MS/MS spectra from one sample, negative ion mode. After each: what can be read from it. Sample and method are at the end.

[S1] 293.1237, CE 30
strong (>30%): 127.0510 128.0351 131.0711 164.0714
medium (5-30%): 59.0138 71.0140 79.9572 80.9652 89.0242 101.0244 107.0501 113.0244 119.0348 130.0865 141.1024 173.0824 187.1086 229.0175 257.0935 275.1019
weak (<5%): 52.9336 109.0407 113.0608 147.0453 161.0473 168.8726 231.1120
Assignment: Precursor loses C6H10O5 to 131.0711. The spectrum may be mixed. RT = 3.3 min

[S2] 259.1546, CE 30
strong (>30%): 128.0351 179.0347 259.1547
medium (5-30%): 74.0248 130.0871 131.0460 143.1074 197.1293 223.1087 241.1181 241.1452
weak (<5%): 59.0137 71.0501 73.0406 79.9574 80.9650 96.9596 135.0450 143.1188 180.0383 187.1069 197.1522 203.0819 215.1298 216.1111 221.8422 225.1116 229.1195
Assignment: Tentative composition C13H23O5-. Some main peaks are unassigned, so the spectrum may be mixed. The spectrum may be mixed. RT = 3.3 min

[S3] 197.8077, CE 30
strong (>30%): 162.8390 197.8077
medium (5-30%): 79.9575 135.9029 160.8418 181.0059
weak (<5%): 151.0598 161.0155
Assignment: Likely inorganic or metal-containing ion. RT = 3.3 min

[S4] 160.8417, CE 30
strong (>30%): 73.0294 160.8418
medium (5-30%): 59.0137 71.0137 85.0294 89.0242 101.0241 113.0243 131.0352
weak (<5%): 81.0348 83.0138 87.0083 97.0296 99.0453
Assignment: Unassigned. The spectrum may be mixed. RT = 3.3 min

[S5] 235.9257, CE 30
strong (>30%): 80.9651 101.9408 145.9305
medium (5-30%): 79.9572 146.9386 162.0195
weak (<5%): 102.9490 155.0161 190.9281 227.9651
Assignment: Likely inorganic or metal-containing ion. RT = 3.4 min

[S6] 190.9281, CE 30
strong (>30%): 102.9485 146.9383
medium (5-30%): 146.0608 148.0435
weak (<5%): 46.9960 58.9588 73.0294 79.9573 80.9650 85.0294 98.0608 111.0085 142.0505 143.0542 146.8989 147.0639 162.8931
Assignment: Likely inorganic or metal-containing ion. RT = 3.4 min

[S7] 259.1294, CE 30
strong (>30%): 128.0352 [C5H6NO3-] 130.0872 [C6H12NO2-] 179.0346
medium (5-30%): 74.0246 [C2H4NO2-] 79.9574 143.1192 [C7H15N2O-] 144.0455 [C9H6NO-] 179.0722 180.0381 181.0624 [C8H9N2O3-] 187.0503 197.1304 215.1298 223.1085 [C11H15N2O3-] 229.1180 [C10H17N2O4-] 241.1184 [C11H17N2O4-]
weak (<5%): 80.9652 96.9601 137.0724 171.0603
Assignment: Ion formula C11H19N2O5-; adduct and structure open. The spectrum may be mixed. RT = 3.4 min

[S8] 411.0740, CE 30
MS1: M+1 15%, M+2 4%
strong (>30%): 331.1175 [C18H19O6-] 411.0744 [C18H19O9S- (precursor)]
medium (5-30%): 313.1177
weak (<5%): 79.9576 80.9652 [HO3S-] 114.0564 132.9964 147.9754 282.1176 331.0703 347.1146 392.2513
Assignment: Likely formula C18H20O9S ([M-H]-, ion C18H19O9S-). RT = 3.4 min.
Ranked candidates for C18H20O9S [M-H]-: COc1ccc(C2Oc3cc(OS(=O)(=O)O)cc(OC)c3CC2O)cc1OC, p=8%; O=C(O)CCc1ccc(OS(=O)(=O)O)c(-c2cc(CC(O)CO)ccc2O)c1 (in silico), p=5%; O=S(=O)(O)Oc1cc(C2Oc3c(O)cc(CCCO)cc3C2CO)ccc1O (in silico), p=3%; none of these, p=84%

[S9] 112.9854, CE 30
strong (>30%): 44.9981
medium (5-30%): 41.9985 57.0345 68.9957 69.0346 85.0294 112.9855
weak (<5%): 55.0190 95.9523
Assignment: Likely formula C2HF3O2 ([M-H]-, ion C2F3O2-). RT = 3.4 min

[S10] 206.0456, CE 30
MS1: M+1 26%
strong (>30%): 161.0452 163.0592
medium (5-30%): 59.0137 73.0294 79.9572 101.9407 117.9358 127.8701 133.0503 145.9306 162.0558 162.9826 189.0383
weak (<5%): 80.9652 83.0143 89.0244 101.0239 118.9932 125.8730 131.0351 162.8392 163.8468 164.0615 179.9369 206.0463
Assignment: Tentative composition C10H8NO4-. Some main peaks are unassigned, so the spectrum may be mixed. RT = 3.4 min

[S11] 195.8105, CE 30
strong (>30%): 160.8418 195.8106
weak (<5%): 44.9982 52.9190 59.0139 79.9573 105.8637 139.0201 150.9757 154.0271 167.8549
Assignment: Likely inorganic or metal-containing ion. RT = 3.4 min

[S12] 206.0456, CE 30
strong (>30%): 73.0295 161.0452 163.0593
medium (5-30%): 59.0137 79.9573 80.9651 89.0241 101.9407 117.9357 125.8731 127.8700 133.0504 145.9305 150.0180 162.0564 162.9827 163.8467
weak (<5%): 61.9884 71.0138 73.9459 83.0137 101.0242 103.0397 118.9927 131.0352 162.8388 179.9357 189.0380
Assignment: Precursor loses CO2 to 162.0564. RT = 3.4 min

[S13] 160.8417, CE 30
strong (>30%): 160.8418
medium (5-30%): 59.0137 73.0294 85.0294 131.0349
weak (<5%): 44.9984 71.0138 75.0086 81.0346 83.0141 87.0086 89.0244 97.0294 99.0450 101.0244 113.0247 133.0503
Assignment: Unknown. RT = 3.4 min

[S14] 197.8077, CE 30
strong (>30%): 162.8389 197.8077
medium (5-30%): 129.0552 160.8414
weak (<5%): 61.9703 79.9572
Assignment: Likely inorganic or metal-containing ion. A better scan would help confirm this. RT = 3.4 min

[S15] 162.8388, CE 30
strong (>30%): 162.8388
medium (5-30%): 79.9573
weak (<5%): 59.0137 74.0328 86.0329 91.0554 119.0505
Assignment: No annotation. RT = 3.4 min

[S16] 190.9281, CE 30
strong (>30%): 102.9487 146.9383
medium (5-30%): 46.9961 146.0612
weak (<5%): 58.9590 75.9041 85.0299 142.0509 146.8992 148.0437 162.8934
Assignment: Likely inorganic or metal-containing ion. RT = 3.4 min

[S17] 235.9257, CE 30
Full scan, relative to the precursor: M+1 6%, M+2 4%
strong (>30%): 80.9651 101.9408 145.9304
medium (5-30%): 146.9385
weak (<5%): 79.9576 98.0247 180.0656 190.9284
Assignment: Likely inorganic or metal-containing ion. RT = 3.4 min

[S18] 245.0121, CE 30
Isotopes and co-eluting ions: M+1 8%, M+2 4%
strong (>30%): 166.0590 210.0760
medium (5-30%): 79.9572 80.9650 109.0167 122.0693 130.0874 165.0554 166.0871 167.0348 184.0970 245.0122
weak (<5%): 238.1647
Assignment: Ion formula C9H9O6S-; adduct and structure open. A better scan would help confirm this. Some main peaks are unassigned, so the spectrum may be mixed. RT = 3.5 min

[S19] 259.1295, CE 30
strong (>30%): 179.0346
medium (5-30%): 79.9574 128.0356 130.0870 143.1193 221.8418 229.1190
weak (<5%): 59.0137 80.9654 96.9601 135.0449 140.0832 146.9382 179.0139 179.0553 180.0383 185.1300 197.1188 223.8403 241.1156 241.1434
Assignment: Ion formula C11H19N2O5-; adduct and structure open. A better scan would help confirm this. Some main peaks are unassigned, so the spectrum may be mixed. The spectrum may be mixed. RT = 3.5 min

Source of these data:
Organism or sample type: Mus musculus
Acquired on: Thermo Orbitrap Exploris 120
Preparation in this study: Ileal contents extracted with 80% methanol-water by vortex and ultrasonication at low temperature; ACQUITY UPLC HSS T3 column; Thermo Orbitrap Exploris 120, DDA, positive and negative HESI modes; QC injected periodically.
Sample: time: 8 weeks; treatment: saline control (gavage); strain: C57BL/6J; material: ileal contents; extract: 80% methanol-water; dose: 0 mg/kg
Dataset: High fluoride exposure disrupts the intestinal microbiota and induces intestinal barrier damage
